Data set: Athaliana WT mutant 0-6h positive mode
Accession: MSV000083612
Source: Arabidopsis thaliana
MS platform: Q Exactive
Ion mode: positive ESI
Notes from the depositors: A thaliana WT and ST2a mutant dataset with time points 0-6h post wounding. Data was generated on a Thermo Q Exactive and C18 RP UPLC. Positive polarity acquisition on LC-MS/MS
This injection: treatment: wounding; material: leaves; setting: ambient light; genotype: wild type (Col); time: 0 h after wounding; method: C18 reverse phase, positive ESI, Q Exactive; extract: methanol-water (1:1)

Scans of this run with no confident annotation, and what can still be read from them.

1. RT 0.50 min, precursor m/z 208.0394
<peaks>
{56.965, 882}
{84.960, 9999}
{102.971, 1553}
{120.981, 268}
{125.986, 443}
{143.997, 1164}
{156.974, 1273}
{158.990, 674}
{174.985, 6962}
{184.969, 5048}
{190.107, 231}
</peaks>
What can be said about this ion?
Reads as inorganic or metal-containing ion.

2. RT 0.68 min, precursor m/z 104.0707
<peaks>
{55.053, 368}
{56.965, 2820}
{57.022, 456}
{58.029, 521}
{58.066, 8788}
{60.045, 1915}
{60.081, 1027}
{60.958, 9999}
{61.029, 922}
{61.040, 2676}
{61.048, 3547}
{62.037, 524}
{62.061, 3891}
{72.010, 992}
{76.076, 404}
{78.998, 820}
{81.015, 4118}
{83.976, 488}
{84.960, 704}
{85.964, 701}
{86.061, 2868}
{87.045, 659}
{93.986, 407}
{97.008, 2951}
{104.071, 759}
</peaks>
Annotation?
Ion C4H10NO2+, likely [M+H]+ of C4H9NO2; structure open. Much of the strong signal is not assigned to this ion.

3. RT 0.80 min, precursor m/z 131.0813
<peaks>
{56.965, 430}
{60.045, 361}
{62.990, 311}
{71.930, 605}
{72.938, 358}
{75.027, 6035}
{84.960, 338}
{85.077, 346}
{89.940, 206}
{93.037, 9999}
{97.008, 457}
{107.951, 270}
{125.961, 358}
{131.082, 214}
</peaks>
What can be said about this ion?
Best ion formula, uncertain: C5H11N2O2+. Another ion of the same compound would help confirm this. Much of the strong signal is not assigned to this ion.

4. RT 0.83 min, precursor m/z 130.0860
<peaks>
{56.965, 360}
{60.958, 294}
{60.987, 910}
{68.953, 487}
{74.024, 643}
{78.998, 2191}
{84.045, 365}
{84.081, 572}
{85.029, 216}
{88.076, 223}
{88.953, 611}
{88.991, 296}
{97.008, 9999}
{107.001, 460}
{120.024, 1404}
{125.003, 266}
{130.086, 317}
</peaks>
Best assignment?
Best ion formula, uncertain: C6H12NO2+. Much of the strong signal is not assigned to this ion.

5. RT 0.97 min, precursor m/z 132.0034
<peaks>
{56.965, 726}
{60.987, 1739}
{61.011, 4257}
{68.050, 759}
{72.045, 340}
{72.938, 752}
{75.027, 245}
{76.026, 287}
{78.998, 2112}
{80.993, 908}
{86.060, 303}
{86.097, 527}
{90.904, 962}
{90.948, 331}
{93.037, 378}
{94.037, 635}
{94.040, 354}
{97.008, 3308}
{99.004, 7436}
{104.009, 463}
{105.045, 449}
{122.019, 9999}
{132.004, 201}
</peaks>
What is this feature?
No confident match or formula.

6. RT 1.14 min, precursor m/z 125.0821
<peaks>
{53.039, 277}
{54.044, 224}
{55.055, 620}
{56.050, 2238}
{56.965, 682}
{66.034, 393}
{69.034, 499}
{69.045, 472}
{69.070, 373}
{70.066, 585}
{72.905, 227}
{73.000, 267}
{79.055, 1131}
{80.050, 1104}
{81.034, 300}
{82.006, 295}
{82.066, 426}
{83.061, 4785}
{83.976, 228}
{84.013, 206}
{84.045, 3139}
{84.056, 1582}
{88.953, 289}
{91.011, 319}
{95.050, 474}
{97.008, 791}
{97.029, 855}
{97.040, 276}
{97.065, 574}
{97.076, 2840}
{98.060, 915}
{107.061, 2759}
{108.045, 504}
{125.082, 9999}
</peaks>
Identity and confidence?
Ion formula C5H9N4+; adduct and structure open.

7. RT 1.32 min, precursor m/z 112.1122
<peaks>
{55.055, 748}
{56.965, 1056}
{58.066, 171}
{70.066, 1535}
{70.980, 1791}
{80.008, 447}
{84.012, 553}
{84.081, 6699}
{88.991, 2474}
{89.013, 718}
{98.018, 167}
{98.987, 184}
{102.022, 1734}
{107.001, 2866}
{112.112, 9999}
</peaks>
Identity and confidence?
Ion formula C7H14N+; adduct and structure open. A better scan would help confirm this.

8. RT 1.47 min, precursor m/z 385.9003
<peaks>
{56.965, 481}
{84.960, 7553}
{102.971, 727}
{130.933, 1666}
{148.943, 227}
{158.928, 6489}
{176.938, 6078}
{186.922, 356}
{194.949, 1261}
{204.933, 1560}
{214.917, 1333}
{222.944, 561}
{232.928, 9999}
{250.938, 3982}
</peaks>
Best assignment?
Reads as inorganic or metal-containing ion.
